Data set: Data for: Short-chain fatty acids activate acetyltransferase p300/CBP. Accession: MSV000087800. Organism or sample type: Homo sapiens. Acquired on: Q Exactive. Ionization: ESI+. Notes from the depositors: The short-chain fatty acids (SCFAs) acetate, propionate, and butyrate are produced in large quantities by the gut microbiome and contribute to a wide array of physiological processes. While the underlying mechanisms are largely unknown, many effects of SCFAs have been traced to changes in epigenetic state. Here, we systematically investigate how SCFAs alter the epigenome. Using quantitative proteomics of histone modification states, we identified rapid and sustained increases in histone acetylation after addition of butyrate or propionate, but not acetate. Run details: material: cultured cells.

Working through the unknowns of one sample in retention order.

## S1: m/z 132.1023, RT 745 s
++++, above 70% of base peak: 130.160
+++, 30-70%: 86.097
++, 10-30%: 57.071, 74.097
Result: Composition C6H14NO2+; not identified further.

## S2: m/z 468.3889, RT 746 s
++++, above 70% of base peak: 89.061
+++, 30-70%: 133.086
++, 10-30%: 57.071 [C4H9+], 71.087 [C5H11+], 85.102 [C6H13+]
+, below 10%: 90.064, 92.043, 177.113
Result: [M+NH4]+ of C24H50O7; a weak lead is Hexaethylene glycol monododecyl ether, CCCCCCCCCCCCOCCOCCOCCOCCOCCOCCO or something close to it. Class: Organooxygen compounds. Estimated probability 0.55.
Chance of each structure for C24H50O7 [M+NH4]+: Hexaethylene glycol monododecyl ether, CCCCCCCCCCCCOCCOCCOCCOCCOCCOCCO, p=0.55; something else, p=0.45

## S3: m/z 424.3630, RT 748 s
++++, above 70% of base peak: 89.061
+++, 30-70%: 133.087
++, 10-30%: 57.071 [C4H9+], 71.087 [C5H11+], 85.102 [C6H13+], 92.043
+, below 10%: 177.112
Result: [M+NH4]+ of C22H46O6; a weak lead is Laureth-5, CCCCCCCCCCCCOCCOCCOCCOCCOCCO or something close to it. Class: Organooxygen compounds. Estimated probability 0.67.
Chance of each structure for C22H46O6 [M+NH4]+: Laureth-5, CCCCCCCCCCCCOCCOCCOCCOCCOCCO, p=0.67; CCCCCC(C)CCCCCOCCOCCOCCOCCOCCO, p=0.07; CCCCCCCCC(C)CCOCCOCCOCCOCCOCCO, p=0.06; CCCCCCC(C)CCCCOCCOCCOCCOCCOCCO, p=0.03; something else, p=0.17

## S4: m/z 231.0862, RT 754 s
++++, above 70% of base peak: 133.050 [C5H9O4+ loss of C5H6O2], 157.050 [C7H9O4+ loss of C3H6O2]
+++, 30-70%: 129.019 [C5H5O4+ loss of C5H10O2]
++, 10-30%: 105.019 [C3H5O4+ loss of C7H10O2], 115.039 [C5H7O3+ loss of C5H8O3], 139.003
+, below 10%: 68.998 [C3HO2+ loss of C7H14O4], 111.008 [C5H3O3+ loss of C5H12O3], 157.014 [C6H5O5+ loss of C4H10O], 158.053
Result: Ion C10H15O6+, likely [M+H]+ of C10H14O6; structure open. Estimated probability 0.77.
Chance of each structure: 5-ethoxy-3-ethoxycarbonyl-3-hydroxy-5-oxopentanoic acid, CCOC(=O)CC(O)(CC(=O)O)C(=O)OCC as [M+H-H2O]+, p=0.07; CCOC(=O)CC(=O)CC(=O)C(=O)OCC as [M+H]+ (in silico), p=0.06; CCOC(=O)CC(O)(CC(=O)OCC)C(=O)O as [M+H-H2O]+, p=0.05; something else, p=0.82

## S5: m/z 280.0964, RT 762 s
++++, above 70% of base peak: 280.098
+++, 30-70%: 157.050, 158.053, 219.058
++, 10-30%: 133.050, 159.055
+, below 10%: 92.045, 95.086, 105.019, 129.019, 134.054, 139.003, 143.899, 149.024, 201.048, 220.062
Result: Best ion formula, uncertain: C18H16OP+. What was isolated is the M+1 isotope of that ion.

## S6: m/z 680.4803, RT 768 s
++++, above 70% of base peak: 495.267 [C30H40O4P+ loss of C12H27N]
+++, 30-70%: 551.328 [C34H48O4P+ loss of C8H19N]
++, 10-30%: 184.074 [C5H15NO4P+], 439.204 [C26H32O4P+], 496.267 [C29H39NO4P+ loss of C13H28], 552.329
+, below 10%: 92.041, 607.386
Result: [M+NH4]+ of C42H63O4P; a weak lead is Tris(2,4-di-tert-butylphenyl)phosphate, CC(C)(C)c1ccc(OP(=O)(Oc2ccc(C(C)(C)C)cc2C(C)(C)C)Oc2ccc(C(C)(C)C)cc2C(C)(C)C)c(C(C)(C)C)c1 or something close to it. Estimated probability 0.66.
Chance of each structure for C42H63O4P [M+NH4]+: Tris(2,4-di-tert-butylphenyl)phosphate, CC(C)(C)c1ccc(OP(=O)(Oc2ccc(C(C)(C)C)cc2C(C)(C)C)Oc2ccc(C(C)(C)C)cc2C(C)(C)C)c(C(C)(C)C)c1, p=0.44; tris(3,5-ditert-butylphenyl) phosphate, CC(C)(C)c1cc(OP(=O)(Oc2cc(C(C)(C)C)cc(C(C)(C)C)c2)Oc2cc(C(C)(C)C)cc(C(C)(C)C)c2)cc(C(C)(C)C)c1, p=0.05; something else, p=0.51

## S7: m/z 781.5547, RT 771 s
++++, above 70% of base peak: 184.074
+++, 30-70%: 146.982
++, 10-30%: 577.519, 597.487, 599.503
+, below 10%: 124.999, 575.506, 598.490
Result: Tentatively the lipid PC 36:5 (C44H78NO8P, [M+H]+). What was isolated is the M+1 isotope of that ion. Estimated probability 0.58.

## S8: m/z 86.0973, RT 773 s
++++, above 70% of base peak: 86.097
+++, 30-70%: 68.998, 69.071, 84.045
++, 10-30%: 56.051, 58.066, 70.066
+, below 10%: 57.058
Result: Losses from the precursor: NH3 to 69.071, C2H4 to 58.066. By mass alone: 70.066 C4H8N+, 69.071 C5H9+, 58.066 C3H8N+, 56.051 C3H6N+. No confident formula. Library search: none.

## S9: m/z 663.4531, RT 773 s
++++, above 70% of base peak: 495.267 [C30H40O4P+ loss of C12H24]
+++, 30-70%: 439.204 [C26H32O4P+], 496.270
++, 10-30%: 383.142 [C22H24O4P+], 440.207, 551.330 [C34H48O4P+ loss of C8H16]
+, below 10%: 55.030, 57.071 [C4H9+], 497.274, 552.333
Result: [M+H]+ of C42H63O4P, probably Tris(2,4-di-tert-butylphenyl)phosphate, CC(C)(C)c1ccc(OP(=O)(Oc2ccc(C(C)(C)C)cc2C(C)(C)C)Oc2ccc(C(C)(C)C)cc2C(C)(C)C)c(C(C)(C)C)c1. Class: Organic phosphoric acids and derivatives. Estimated probability 0.83.
Chance of each structure for C42H63O4P [M+H]+: Tris(2,4-di-tert-butylphenyl)phosphate, CC(C)(C)c1ccc(OP(=O)(Oc2ccc(C(C)(C)C)cc2C(C)(C)C)Oc2ccc(C(C)(C)C)cc2C(C)(C)C)c(C(C)(C)C)c1, p=0.83; something else, p=0.17

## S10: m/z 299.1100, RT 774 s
++++, above 70% of base peak: 299.111 [C12H20NaO7+ precursor]
++, 10-30%: 211.061 [C10H11O5+ loss of C2H9NaO2]
+, below 10%: 92.040, 92.045, 93.122, 235.250, 267.703, 271.079 [C10H16NaO7+ loss of C2H4]
Result: Likely Triethyl citrate, CCOC(=O)CC(O)(CC(=O)OCC)C(=O)OCC or a close isomer (C12H20O7, [M+Na]+). Estimated probability 0.87.
Chance of each structure for C12H20O7 [M+Na]+: Triethyl citrate, CCOC(=O)CC(O)(CC(=O)OCC)C(=O)OCC, p=0.31; something else, p=0.69

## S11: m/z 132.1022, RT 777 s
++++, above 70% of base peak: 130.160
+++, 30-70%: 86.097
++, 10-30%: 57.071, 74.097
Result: Composition C6H14NO2+; not identified further.

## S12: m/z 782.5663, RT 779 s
++++, above 70% of base peak: 184.074
++, 10-30%: 146.982 [C2H5NaO4P+], 599.501
+, below 10%: 125.000, 577.523, 578.524, 597.490, 600.507
Result: Best ion formula, uncertain: C42H82NNaO8P+. Class: Glycerophospholipids. Estimated probability 0.64.

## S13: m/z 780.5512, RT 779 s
++++, above 70% of base peak: 184.074
+++, 30-70%: 146.982 [C2H5NaO4P+], 597.488
++, 10-30%: 575.508 [C37H67O4+], 598.493
+, below 10%: 118.122 [C6H16NO+], 576.506, 577.523, 599.500
Result: Best ion formula, uncertain: C42H80NNaO8P+. Class: Glycerophospholipids. Estimated probability 0.62.

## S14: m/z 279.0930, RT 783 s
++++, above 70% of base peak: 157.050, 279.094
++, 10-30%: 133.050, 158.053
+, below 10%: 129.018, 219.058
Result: Best ion formula, uncertain: C18H16OP+. Much of the strong signal is not assigned to this ion.

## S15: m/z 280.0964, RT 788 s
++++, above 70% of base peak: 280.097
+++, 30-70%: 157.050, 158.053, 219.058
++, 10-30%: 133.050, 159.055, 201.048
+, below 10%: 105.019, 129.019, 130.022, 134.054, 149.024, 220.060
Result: Best ion formula, uncertain: C18H16OP+. What was isolated is the M+1 isotope of that ion.

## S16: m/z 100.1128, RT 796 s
++++, above 70% of base peak: 83.086 [C6H11+ loss of NH3]
+++, 30-70%: 55.055 [C4H7+ loss of C2H7N], 100.113 [C6H14N+ precursor]
++, 10-30%: 58.066 [C3H8N+ loss of C3H6]
+, below 10%: 72.082 [C4H10N+ loss of C2H4], 84.090
Result: Ion C6H14N+, likely [M+H]+ of C6H13N; structure open. Class: Organonitrogen compounds. Estimated probability 0.87.
Chance of each structure for C6H13N [M+H]+: Cyclohexylamine, NC1CCCCC1, p=0.12; 2,2,3,3-tetramethylaziridine, CC1(C)NC1(C)C, p=0.04; something else, p=0.84

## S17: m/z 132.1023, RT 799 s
++++, above 70% of base peak: 86.097 [C5H12N+ loss of CH2O2], 130.160
++, 10-30%: 57.071 [C4H9+ loss of C2H5NO2], 74.097 [C4H12N+ loss of C2H2O2]
+, below 10%: 69.071 [C5H9+ loss of CH5NO2]
Result: [M+H]+ of C6H13NO2; a weak lead is Leucine, CC(C)CC(N)C(=O)O or something close to it. Class: Carboxylic acids and derivatives. Estimated probability 0.52.
Chance of each structure for C6H13NO2 [M+H]+: Leucine, CC(C)CC(N)C(=O)O, p=0.52; Isoleucine, CCC(C)C(N)C(=O)O, p=0.11; Norleucine, CCCCC(N)C(=O)O, p=0.03; something else, p=0.34

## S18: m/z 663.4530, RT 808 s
++++, above 70% of base peak: 495.266 [C30H40O4P+ loss of C12H24]
+++, 30-70%: 439.204 [C26H32O4P+], 496.271
++, 10-30%: 440.205, 551.327
+, below 10%: 55.030, 302.850, 383.143 [C22H24O4P+], 495.201, 508.240, 552.332, 609.631
Result: [M+H]+ of C42H63O4P, probably Tris(2,4-di-tert-butylphenyl)phosphate, CC(C)(C)c1ccc(OP(=O)(Oc2ccc(C(C)(C)C)cc2C(C)(C)C)Oc2ccc(C(C)(C)C)cc2C(C)(C)C)c(C(C)(C)C)c1. Class: Organic phosphoric acids and derivatives. Estimated probability 0.81.
Chance of each structure for C42H63O4P [M+H]+: Tris(2,4-di-tert-butylphenyl)phosphate, CC(C)(C)c1ccc(OP(=O)(Oc2ccc(C(C)(C)C)cc2C(C)(C)C)Oc2ccc(C(C)(C)C)cc2C(C)(C)C)c(C(C)(C)C)c1, p=0.81; something else, p=0.19

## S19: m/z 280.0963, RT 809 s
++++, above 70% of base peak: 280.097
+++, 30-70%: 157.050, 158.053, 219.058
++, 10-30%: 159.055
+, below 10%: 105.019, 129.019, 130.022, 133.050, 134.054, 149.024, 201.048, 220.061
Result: Best ion formula, uncertain: C18H16OP+. What was isolated is the M+1 isotope of that ion.
